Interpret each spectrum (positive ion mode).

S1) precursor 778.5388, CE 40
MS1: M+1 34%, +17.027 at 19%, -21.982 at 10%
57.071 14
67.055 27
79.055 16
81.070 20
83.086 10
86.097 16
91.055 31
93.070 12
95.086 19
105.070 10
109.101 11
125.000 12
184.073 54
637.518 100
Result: Ion formula C44H77NO8P+; adduct and structure open. Class: Glycerophospholipids. Retention time: 7.4 min.
Peak formulas, by exact mass: 184.073 C5H15NO4P+; 125.000 C2H6O4P+; 109.101 C8H13+; 105.070 C8H9+; 95.086 C7H11+; 93.070 C7H9+; 91.055 C7H7+; 86.097 C5H12N+; 83.086 C6H11+; 81.070 C6H9+; 79.055 C6H7+; 67.055 C5H7+; 57.071 C4H9+

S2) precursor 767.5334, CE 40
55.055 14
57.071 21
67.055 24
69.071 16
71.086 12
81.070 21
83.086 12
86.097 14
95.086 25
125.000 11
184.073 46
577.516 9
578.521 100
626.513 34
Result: Small ions: 95.086 C7H11+, 86.097 C5H12N+, 83.086 C6H11+, 81.070 C6H9+, 71.086 C5H11+, 69.071 C5H9+, 67.055 C5H7+, 57.071 C4H9+, 55.055 C4H7+. The spectrum may be mixed. Retention time: 7.0 min.

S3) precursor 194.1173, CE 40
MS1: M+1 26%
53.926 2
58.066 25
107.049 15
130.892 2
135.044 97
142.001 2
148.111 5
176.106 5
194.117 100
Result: Tentatively (4-carboxyphenyl)methyl-trimethylazanium, C[N+](C)(C)Cc1ccc(C(=O)O)cc1 (C11H16NO2, [M]+). Retention time: 7.8 min.
Structure candidates for C11H16NO2 [M]+, most likely first: (4-carboxyphenyl)methyl-trimethylazanium, C[N+](C)(C)Cc1ccc(C(=O)O)cc1 0.57; (3-carboxyphenyl)methyl-trimethylazanium, C[N+](C)(C)Cc1cccc(C(=O)O)c1 0.06; none of these 0.37
Peak formulas, by exact mass: 194.117 C11H16NO2+ precursor; 135.044 C8H7O2+ (loss of C3H9N); 107.049 C7H7O+ (loss of C4H9NO); 58.066 C3H8N+

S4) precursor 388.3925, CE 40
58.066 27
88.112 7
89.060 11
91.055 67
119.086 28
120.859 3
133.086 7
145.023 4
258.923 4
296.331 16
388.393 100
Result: Likely N-Benzyldimethylstearyl ammonium, CCCCCCCCCCCCCCCCCC[N+](C)(C)Cc1ccccc1 or a close isomer (C27H50N, [M]+). Class: Benzene and substituted derivatives. Retention time: 6.8 min.
Structure candidates for C27H50N [M]+, most likely first: N-Benzyldimethylstearyl ammonium, CCCCCCCCCCCCCCCCCC[N+](C)(C)Cc1ccccc1 0.80; hexadecyl-dimethyl-(1-phenylpropan-2-yl)azanium, CCCCCCCCCCCCCCCC[N+](C)(C)C(C)Cc1ccccc1 0.12; none of these 0.08
Peak formulas, by exact mass: 388.393 C27H50N+ precursor; 296.331 C20H42N+ (loss of C7H8); 119.086 C9H11+; 91.055 C7H7+; 88.112 C5H14N+; 58.066 C3H8N+

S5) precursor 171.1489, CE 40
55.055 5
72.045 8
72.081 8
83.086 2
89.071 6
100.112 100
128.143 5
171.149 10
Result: Ion C9H19N2O+, likely [M+H]+ of C9H18N2O; structure open. The spectrum may be mixed. Retention time: 7.3 min.
Structure candidates for C9H18N2O [M+H]+, most likely first: 2-amino-N-cyclohexylpropanamide, CC(N)C(=O)NC1CCCCC1 0.21; none of these 0.79
Peak formulas, by exact mass: 171.149 C9H19N2O+ precursor; 128.143 C8H18N+ (loss of HNCO); 100.112 C6H14N+ (loss of C3H5NO); 89.071 C3H9N2O+ (loss of C6H10); 72.081 C4H10N+ (loss of C5H9NO); 72.045 C3H6NO+ (loss of C6H13N); 55.055 C4H7+

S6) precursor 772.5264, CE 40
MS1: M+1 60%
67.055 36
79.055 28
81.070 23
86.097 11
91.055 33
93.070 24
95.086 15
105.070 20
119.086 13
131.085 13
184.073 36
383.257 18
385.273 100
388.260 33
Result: Ion C45H75NO7P+, likely [M+H]+ of C45H74NO7P; structure open. Class: Glycerophospholipids. This scan alone may not settle the call. Retention time: 6.8 min.
Peak formulas, by exact mass: 385.273 C18H42O6P+; 383.257 C18H40O6P+; 184.073 C5H15NO4P+; 131.085 C10H11+; 119.086 C9H11+; 105.070 C8H9+; 95.086 C7H11+; 93.070 C7H9+; 91.055 C7H7+; 86.097 C5H12N+; 81.070 C6H9+; 79.055 C6H7+; 67.055 C5H7+

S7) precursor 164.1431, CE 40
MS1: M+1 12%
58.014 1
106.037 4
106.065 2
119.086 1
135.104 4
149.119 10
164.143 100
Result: Ion C11H18N+, likely [M+H]+ of C11H17N; structure open. This scan alone may not settle the call. Retention time: 6.9 min.
Structure candidates for C11H17N [M+H]+, most likely first: 1-ethyl-3,4,7,8-tetrahydro-2H-quinoline, CCN1CCCC2=C1CCC=C2 0.22; 3,5-diethyl-1-methyl-4-methylidenepyridine, C=C1C(CC)=CN(C)C=C1CC 0.11; 2,4,6-triethylpyridine, CCc1cc(CC)nc(CC)c1 0.06; none of these 0.61
Peak formulas, by exact mass: 164.143 C11H18N+ precursor; 149.119 C10H15N+•; 135.104 C9H13N+•; 119.086 C9H11+ (loss of C2H7N); 106.065 C7H8N+ (loss of C4H10)

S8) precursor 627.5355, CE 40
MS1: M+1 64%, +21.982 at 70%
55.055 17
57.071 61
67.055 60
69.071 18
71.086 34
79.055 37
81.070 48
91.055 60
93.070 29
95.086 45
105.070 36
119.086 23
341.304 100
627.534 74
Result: Best ion formula, uncertain: C41H71O4+. Retention time: 7.2 min.
Peak formulas, by exact mass: 627.534 C41H71O4+ precursor; 119.086 C9H11+; 105.070 C8H9+; 95.086 C7H11+; 93.070 C7H9+; 91.055 C7H7+; 81.070 C6H9+; 79.055 C6H7+; 71.086 C5H11+; 69.071 C5H9+; 67.055 C5H7+; 57.071 C4H9+; 55.055 C4H7+

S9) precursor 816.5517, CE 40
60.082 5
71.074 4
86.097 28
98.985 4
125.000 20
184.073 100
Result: Small ions: 86.097 C5H12N+, 60.082 C3H10N+. The spectrum may be mixed. Retention time: 7.5 min.

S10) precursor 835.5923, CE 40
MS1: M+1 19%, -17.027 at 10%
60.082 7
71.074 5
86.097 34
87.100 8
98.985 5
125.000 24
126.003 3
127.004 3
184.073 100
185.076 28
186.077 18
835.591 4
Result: Best ion formula, uncertain: C47H84N2O8P+. Retention time: 6.8 min.
Peak formulas, by exact mass: 835.591 C47H84N2O8P+ precursor; 184.073 C5H15NO4P+; 125.000 C2H6O4P+; 98.985 H4O4P+; 86.097 C5H12N+; 60.082 C3H10N+

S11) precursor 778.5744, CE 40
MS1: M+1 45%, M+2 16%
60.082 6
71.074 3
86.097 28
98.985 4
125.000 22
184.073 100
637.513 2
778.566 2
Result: Best ion formula, uncertain: C45H81NO7P+. Retention time: 6.7 min.
Peak formulas, by exact mass: 184.073 C5H15NO4P+; 125.000 C2H6O4P+; 98.985 H4O4P+; 86.097 C5H12N+; 60.082 C3H10N+

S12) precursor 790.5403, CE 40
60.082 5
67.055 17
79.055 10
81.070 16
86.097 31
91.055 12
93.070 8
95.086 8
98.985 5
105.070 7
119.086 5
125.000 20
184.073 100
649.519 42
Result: Best ion formula, uncertain: C45H77NO8P+. Class: Glycerophospholipids. The spectrum may be mixed. Retention time: 6.7 min.
Peak formulas, by exact mass: 184.073 C5H15NO4P+; 125.000 C2H6O4P+; 119.086 C9H11+; 105.070 C8H9+; 98.985 H4O4P+; 95.086 C7H11+; 93.070 C7H9+; 91.055 C7H7+; 86.097 C5H12N+; 81.070 C6H9+; 79.055 C6H7+; 67.055 C5H7+; 60.082 C3H10N+

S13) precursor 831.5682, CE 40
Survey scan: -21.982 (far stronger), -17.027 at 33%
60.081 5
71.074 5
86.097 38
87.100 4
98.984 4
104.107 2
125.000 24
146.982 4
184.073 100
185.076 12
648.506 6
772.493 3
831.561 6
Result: Best ion formula, uncertain: C47H80N2O8P+. This ion alone may not settle the call. Retention time: 7.0 min.
Peak formulas, by exact mass: 831.561 C47H80N2O8P+ precursor; 184.073 C5H15NO4P+; 125.000 C2H6O4P+; 86.097 C5H12N+; 60.081 C3H10N+

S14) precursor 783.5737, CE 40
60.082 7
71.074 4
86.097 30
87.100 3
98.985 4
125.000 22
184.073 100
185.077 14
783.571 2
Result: Small ions: 86.097 C5H12N+, 60.082 C3H10N+. Retention time: 7.7 min.

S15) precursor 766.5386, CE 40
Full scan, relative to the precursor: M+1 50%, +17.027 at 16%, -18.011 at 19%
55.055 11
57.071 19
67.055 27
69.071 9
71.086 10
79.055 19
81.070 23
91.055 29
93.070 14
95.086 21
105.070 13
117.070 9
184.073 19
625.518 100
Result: Ion formula C43H77NO8P+; adduct and structure open. Class: Glycerophospholipids. Retention time: 7.4 min.
Peak formulas, by exact mass: 184.073 C5H15NO4P+; 117.070 C9H9+; 105.070 C8H9+; 95.086 C7H11+; 93.070 C7H9+; 91.055 C7H7+; 81.070 C6H9+; 79.055 C6H7+; 71.086 C5H11+; 69.071 C5H9+; 67.055 C5H7+; 57.071 C4H9+; 55.055 C4H7+

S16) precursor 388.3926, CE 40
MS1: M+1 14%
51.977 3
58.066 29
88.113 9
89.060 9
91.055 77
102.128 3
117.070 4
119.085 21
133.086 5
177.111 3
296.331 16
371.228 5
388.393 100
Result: Likely N-Benzyldimethylstearyl ammonium, CCCCCCCCCCCCCCCCCC[N+](C)(C)Cc1ccccc1 or a close isomer (C27H50N, [M]+). Class: Benzene and substituted derivatives. Retention time: 6.5 min.
Structure candidates for C27H50N [M]+, most likely first: N-Benzyldimethylstearyl ammonium, CCCCCCCCCCCCCCCCCC[N+](C)(C)Cc1ccccc1 0.80; hexadecyl-dimethyl-(1-phenylpropan-2-yl)azanium, CCCCCCCCCCCCCCCC[N+](C)(C)C(C)Cc1ccccc1 0.12; none of these 0.08
Peak formulas, by exact mass: 388.393 C27H50N+ precursor; 296.331 C20H42N+ (loss of C7H8); 119.085 C9H11+; 117.070 C9H9+; 91.055 C7H7+; 88.113 C5H14N+; 58.066 C3H8N+

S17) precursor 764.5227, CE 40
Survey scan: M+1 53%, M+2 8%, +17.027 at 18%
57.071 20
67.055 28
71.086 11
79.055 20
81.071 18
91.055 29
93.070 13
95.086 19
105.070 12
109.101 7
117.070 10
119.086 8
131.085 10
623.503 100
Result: Ion formula C43H75NO8P+; adduct and structure open. Class: Glycerophospholipids. Retention time: 7.3 min.
Peak formulas, by exact mass: 131.085 C10H11+; 119.086 C9H11+; 117.070 C9H9+; 109.101 C8H13+; 105.070 C8H9+; 95.086 C7H11+; 93.070 C7H9+; 91.055 C7H7+; 81.071 C6H9+; 79.055 C6H7+; 71.086 C5H11+; 67.055 C5H7+; 57.071 C4H9+

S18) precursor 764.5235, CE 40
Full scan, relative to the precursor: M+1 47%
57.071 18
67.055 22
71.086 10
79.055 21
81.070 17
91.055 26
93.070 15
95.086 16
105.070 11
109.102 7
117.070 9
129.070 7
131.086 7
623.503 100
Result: Ion formula C43H75NO8P+; adduct and structure open. Class: Glycerophospholipids. Retention time: 7.6 min.
Peak formulas, by exact mass: 131.086 C10H11+; 129.070 C10H9+; 117.070 C9H9+; 109.102 C8H13+; 105.070 C8H9+; 95.086 C7H11+; 93.070 C7H9+; 91.055 C7H7+; 81.070 C6H9+; 79.055 C6H7+; 71.086 C5H11+; 67.055 C5H7+; 57.071 C4H9+

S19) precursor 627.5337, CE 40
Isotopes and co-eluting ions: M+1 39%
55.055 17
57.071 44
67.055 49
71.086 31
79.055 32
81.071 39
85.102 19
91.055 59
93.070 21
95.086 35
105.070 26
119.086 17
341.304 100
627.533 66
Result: Best ion formula, uncertain: C41H71O4+. Retention time: 6.6 min.
Peak formulas, by exact mass: 627.533 C41H71O4+ precursor; 341.304 C21H41O3+; 119.086 C9H11+; 105.070 C8H9+; 95.086 C7H11+; 93.070 C7H9+; 91.055 C7H7+; 85.102 C6H13+; 81.071 C6H9+; 79.055 C6H7+; 71.086 C5H11+; 67.055 C5H7+; 57.071 C4H9+; 55.055 C4H7+

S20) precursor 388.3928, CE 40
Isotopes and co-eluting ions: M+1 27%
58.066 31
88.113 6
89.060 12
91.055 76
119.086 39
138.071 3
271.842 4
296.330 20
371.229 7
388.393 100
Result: Likely N-Benzyldimethylstearyl ammonium, CCCCCCCCCCCCCCCCCC[N+](C)(C)Cc1ccccc1 or a close isomer (C27H50N, [M]+). Class: Benzene and substituted derivatives. Retention time: 7.2 min.
Structure candidates for C27H50N [M]+, most likely first: N-Benzyldimethylstearyl ammonium, CCCCCCCCCCCCCCCCCC[N+](C)(C)Cc1ccccc1 0.80; hexadecyl-dimethyl-(1-phenylpropan-2-yl)azanium, CCCCCCCCCCCCCCCC[N+](C)(C)C(C)Cc1ccccc1 0.12; none of these 0.08
Peak formulas, by exact mass: 388.393 C27H50N+ precursor; 119.086 C9H11+; 91.055 C7H7+; 88.113 C5H14N+; 58.066 C3H8N+

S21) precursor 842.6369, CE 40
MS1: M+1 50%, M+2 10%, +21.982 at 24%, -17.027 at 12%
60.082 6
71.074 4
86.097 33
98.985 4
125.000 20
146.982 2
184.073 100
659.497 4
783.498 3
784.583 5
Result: Small ions: 86.097 C5H12N+, 60.082 C3H10N+. Retention time: 7.6 min.

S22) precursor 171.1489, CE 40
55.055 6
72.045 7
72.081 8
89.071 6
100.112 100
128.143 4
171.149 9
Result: Ion C9H19N2O+, likely [M+H]+ of C9H18N2O; structure open. The spectrum may be mixed. Retention time: 7.6 min.
Structure candidates for C9H18N2O [M+H]+, most likely first: 2-amino-N-cyclohexylpropanamide, CC(N)C(=O)NC1CCCCC1 0.21; none of these 0.79
Peak formulas, by exact mass: 171.149 C9H19N2O+ precursor; 128.143 C8H18N+ (loss of HNCO); 100.112 C6H14N+ (loss of C3H5NO); 89.071 C3H9N2O+ (loss of C6H10); 72.081 C4H10N+ (loss of C5H9NO); 72.045 C3H6NO+ (loss of C6H13N); 55.055 C4H7+

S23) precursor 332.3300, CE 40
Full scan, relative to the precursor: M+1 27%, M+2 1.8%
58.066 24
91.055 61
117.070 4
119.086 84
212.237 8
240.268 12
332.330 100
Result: Best ion formula, uncertain: C23H42N+. Retention time: 6.9 min.
Structure candidates for C23H42N [M]+, most likely first: dodecyl-[(4-ethylphenyl)methyl]-dimethylazanium, CCCCCCCCCCCC[N+](C)(C)Cc1ccc(CC)cc1 0.27; Benzyl-dimethyl-tetradecylammonium, CCCCCCCCCCCCCC[N+](C)(C)Cc1ccccc1 0.08; dodecyl-dimethyl-(1-phenylpropan-2-yl)azanium, CCCCCCCCCCCC[N+](C)(C)C(C)Cc1ccccc1 0.06; none of these 0.59
Peak formulas, by exact mass: 332.330 C23H42N+ precursor; 240.268 C16H34N+ (loss of C7H8); 119.086 C9H11+; 117.070 C9H9+; 91.055 C7H7+; 58.066 C3H8N+

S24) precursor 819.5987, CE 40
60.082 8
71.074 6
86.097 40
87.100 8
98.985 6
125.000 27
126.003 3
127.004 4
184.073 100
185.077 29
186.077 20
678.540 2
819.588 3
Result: Small ions: 86.097 C5H12N+, 60.082 C3H10N+. Retention time: 7.2 min.

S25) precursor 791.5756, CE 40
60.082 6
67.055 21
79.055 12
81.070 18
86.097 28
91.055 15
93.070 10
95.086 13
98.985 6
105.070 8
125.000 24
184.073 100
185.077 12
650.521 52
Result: Probably PC O-38:7, C46H80NO7P, as [M+H]+. The selected precursor is its M+1 isotope peak. The spectrum may be mixed. Retention time: 6.8 min.

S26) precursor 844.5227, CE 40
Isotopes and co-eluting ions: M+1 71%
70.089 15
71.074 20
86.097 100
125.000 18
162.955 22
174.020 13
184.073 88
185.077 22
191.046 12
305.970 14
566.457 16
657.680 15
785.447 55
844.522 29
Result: Probably PC 38:6, C46H80NO8P, as [M+K]+. This ion alone may not settle the call. Retention time: 6.6 min.
Peak formulas, by exact mass: 844.522 C46H80KNO8P+ precursor; 305.970 C11H8KO6P+•; 162.955 C2H5KO4P+; 86.097 C5H12N+

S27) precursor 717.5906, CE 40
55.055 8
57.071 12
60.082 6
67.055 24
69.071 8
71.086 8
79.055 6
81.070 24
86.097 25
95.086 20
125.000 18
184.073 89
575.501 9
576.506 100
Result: Probably SM 35:1;O2, C40H81N2O6P, as [M+H]+. The spectrum may be mixed. Retention time: 7.6 min.
Peak formulas, by exact mass: 184.073 C5H15NO4P+; 125.000 C2H6O4P+; 95.086 C7H11+; 86.097 C5H12N+; 81.070 C6H9+; 79.055 C6H7+; 71.086 C5H11+; 69.071 C5H9+; 67.055 C5H7+; 60.082 C3H10N+; 57.071 C4H9+; 55.055 C4H7+

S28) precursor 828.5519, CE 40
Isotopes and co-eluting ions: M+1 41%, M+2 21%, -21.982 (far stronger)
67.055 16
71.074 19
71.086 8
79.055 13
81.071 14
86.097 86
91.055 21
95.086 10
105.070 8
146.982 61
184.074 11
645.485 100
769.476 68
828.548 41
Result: Ion C46H80NNaO8P+, likely [M+Na]+ of C46H80NO8P; structure open. Class: Glycerophospholipids. Retention time: 6.6 min.
Peak formulas, by exact mass: 828.548 C46H80NNaO8P+ precursor; 146.982 C2H5NaO4P+; 105.070 C8H9+; 95.086 C7H11+; 91.055 C7H7+; 86.097 C5H12N+; 81.071 C6H9+; 79.055 C6H7+; 71.086 C5H11+; 67.055 C5H7+

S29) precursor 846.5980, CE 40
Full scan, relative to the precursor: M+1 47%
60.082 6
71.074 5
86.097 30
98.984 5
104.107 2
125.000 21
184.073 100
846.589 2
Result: Best ion formula, uncertain: C49H85NO8P+. Class: Glycerophospholipids. Retention time: 7.3 min.
Peak formulas, by exact mass: 184.073 C5H15NO4P+; 125.000 C2H6O4P+; 98.984 H4O4P+; 86.097 C5H12N+; 60.082 C3H10N+

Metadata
Organism: Mus musculus
Instrument: Thermo Q Exactive Plus Orbitrap
Treatment: transverse aortic constriction
Material: heart
Genotype: Fgf21 floxed control (wild type)
Time: 3 days post-surgery
Method: positive ion mode, reversed phase C18
Sample: sample source: Heart
Data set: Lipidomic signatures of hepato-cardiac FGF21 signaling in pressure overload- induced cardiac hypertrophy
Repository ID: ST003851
